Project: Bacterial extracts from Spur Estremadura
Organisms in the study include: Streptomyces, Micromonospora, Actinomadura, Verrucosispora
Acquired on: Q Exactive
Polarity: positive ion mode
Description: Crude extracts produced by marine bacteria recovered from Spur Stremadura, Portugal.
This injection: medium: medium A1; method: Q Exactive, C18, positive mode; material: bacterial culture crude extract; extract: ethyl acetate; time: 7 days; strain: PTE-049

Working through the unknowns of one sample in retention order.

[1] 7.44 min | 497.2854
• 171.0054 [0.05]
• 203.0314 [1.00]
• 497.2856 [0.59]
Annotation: Ion C28H42NaO6+, likely [M+Na]+ of C28H42O6; structure open. This ion alone may not settle the call.

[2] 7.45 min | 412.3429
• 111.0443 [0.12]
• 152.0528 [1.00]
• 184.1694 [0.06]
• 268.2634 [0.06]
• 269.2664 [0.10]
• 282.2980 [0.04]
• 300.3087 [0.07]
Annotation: Tentative composition C24H46NO4+. This scan alone may not settle the call. Some main peaks are unassigned, so the spectrum may be mixed.

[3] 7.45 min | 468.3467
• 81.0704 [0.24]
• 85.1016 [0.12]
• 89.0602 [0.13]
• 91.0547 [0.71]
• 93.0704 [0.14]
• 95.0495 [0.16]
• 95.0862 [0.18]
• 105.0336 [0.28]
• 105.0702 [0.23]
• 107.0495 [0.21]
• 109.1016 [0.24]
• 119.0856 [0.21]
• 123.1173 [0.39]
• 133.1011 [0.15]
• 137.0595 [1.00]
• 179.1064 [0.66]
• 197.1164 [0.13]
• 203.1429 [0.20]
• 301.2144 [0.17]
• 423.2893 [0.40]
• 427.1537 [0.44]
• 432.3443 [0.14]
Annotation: Fragments: 137.0595 C8H9O2+, 91.0547 C7H7+. Likely the lipid FA 22:4 amide of dopamine (C30H45NO3, [M+H]+).
